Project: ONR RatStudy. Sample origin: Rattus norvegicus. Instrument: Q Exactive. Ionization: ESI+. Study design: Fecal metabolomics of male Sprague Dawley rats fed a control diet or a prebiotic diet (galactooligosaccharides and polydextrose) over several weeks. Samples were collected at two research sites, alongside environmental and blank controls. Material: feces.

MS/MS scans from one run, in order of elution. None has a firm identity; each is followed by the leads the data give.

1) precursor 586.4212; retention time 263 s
107.086	55 C8H11+
161.133	49 C12H17+
180.102	48 C10H14NO2+
194.129	104 C10H16N3O+
195.113	999 C10H15N2O2+
196.117	90
212.139	480 C10H18N3O2+
215.180	55 C16H23+
294.180	65 C15H24N3O3+
321.257	66 C24H33+
550.401	504 C34H52N3O3+ loss of 2 H2O
551.403	229
568.411	173 C34H54N3O4+ loss of H2O
569.414	55
Interpretation: Ion C34H56N3O5+, likely [M+H]+ of C34H55N3O5; structure open. Confidence 0.76.

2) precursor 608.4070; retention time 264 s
55.055	52 C4H7+
81.070	63 C6H9+
93.070	53 C7H9+
107.085	64 C8H11+
121.141	54
137.097	52 C9H13O+
145.101	61 C11H13+
147.117	88 C11H15+
168.101	99 C9H14NO2+
180.102	285 C10H14NO2+
221.085	49 C15H11NO+•
279.233	54 C18H31O2+
419.804	59
608.407	999 C34H55N3NaO5+ (precursor)
Interpretation: Best ion formula, uncertain: C34H55N3NaO5+. This ion alone may not settle the call. Confidence 0.76.

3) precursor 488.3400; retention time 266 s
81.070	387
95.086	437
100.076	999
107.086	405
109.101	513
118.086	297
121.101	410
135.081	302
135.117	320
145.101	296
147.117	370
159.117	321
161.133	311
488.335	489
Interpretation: Candidate ion formulas, none certain: C26H50NO5S+ (100% of fragment height); C29H46NO5+ (100% of fragment height). Under C26H50NO5S+: fragment formulas: 161.133 C12H17+, 159.117 C12H15+, 147.117 C11H15+, 145.101 C11H13+, 135.117 C10H15+, 135.081 C9H11O+, 121.101 C9H13+, 118.086 C5H12NO2+, 109.101 C8H13+, 107.086 C8H11+, 100.076 C5H10NO+, 95.086 C7H11+, 81.070 C6H9+.

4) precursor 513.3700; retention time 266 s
81.070	87 C6H9+
95.085	76 C7H11+
107.086	95 C8H11+
109.101	118 C8H13+
135.117	54 C10H15+
149.097	121 C10H13O+
159.117	75 C12H15+
161.133	69 C12H17+
180.102	387 C10H14NO2+
317.152	55
441.336	56
449.258	66
459.349	76 C29H47O4+ loss of H3N2Na
513.367	999 C29H50N2NaO4+ (precursor)
Interpretation: Best ion formula, uncertain: C29H50N2NaO4+. This ion alone may not settle the call. Confidence 0.74.

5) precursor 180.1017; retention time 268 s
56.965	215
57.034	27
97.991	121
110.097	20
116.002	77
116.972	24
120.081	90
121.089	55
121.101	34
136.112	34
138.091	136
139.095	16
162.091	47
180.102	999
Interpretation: Ion formula C10H14NO2+; adduct and structure open. May be an in-source fragment.

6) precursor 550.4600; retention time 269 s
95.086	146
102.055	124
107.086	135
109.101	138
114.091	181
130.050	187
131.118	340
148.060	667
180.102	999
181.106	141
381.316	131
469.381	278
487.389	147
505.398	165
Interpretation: Small ions: 130.050 C5H8NO3+, 109.101 C8H13+, 107.086 C8H11+, 102.055 C4H8NO2+, 95.086 C7H11+.

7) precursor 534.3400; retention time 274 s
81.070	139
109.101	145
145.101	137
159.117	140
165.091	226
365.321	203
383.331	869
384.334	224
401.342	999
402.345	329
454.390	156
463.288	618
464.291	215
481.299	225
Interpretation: Small ions: 159.117 C12H15+, 145.101 C11H13+, 109.101 C8H13+, 81.070 C6H9+.

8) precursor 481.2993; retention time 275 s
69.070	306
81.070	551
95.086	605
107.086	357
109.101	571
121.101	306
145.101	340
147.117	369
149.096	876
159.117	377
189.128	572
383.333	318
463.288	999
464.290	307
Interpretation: Neutral losses: H2O to 463.288. Small ions: 159.117 C12H15+, 147.117 C11H15+, 145.101 C11H13+, 121.101 C9H13+, 109.101 C8H13+, 107.086 C8H11+, 95.086 C7H11+, 81.070 C6H9+, 69.070 C5H9+. Candidate ion formulas, none certain: C27H45O5S+ (88% of fragment height); C28H47ClO2P+ (96% of fragment height).
